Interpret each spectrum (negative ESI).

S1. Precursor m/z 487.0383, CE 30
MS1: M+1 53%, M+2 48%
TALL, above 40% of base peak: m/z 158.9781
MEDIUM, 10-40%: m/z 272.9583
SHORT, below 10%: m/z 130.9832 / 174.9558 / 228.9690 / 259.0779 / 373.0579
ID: Reads as inorganic or metal-containing ion. (p = 0.80). Observed at 33 s.

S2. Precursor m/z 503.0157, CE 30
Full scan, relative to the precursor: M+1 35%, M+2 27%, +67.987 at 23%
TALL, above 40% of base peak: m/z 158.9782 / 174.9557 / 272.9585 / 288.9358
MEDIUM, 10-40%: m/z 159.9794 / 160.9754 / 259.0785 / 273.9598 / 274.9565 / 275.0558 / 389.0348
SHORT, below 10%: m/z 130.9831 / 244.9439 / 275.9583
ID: Reads as inorganic or metal-containing ion. (p = 0.80). Observed at 33 s.

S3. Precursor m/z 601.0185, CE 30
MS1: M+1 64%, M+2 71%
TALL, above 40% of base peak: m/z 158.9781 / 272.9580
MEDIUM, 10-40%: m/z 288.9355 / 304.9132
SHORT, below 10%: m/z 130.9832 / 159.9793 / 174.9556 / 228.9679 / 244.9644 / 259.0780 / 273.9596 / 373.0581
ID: Reads as inorganic or metal-containing ion. (p = 0.80). Observed at 33 s.

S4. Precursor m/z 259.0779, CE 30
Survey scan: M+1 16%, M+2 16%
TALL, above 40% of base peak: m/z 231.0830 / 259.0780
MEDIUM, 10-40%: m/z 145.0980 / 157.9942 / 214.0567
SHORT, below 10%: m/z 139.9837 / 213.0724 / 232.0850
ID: Mass differences fit CO to 231.0830, CH3NO to 214.0567. Observed at 32 s.

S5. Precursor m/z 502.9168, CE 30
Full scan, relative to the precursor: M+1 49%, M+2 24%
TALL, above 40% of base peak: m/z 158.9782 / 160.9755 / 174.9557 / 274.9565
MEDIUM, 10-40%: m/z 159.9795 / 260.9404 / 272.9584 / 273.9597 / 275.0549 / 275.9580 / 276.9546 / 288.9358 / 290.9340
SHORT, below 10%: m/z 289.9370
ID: Reads as inorganic or metal-containing ion. (p = 0.80). Observed at 32 s.

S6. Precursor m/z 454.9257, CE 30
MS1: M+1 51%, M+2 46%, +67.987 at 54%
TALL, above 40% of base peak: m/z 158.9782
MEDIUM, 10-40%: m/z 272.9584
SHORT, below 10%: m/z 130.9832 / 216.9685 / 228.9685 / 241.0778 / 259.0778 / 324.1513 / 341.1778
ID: Reads as inorganic or metal-containing ion. (p = 0.80). Observed at 33 s.

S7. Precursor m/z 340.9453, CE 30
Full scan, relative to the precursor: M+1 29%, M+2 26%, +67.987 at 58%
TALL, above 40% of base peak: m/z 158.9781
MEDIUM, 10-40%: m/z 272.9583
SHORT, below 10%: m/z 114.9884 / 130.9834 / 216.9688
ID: Reads as inorganic or metal-containing ion. (p = 0.80). Observed at 33 s.

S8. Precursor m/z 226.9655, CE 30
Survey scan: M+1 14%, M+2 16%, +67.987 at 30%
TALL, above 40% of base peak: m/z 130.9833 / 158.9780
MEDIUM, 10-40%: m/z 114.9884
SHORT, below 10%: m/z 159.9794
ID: Reads as inorganic or metal-containing ion. (p = 0.80). Observed at 33 s.

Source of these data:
Organism or sample type: Mus musculus
Acquired on: Thermo Orbitrap Exploris 120
This injection: extract: 80% methanol-water; material: ileal contents; time: 8 weeks; dose: 24 mg/kg; treatment: sodium fluoride (gavage); strain: C57BL/6J
Project: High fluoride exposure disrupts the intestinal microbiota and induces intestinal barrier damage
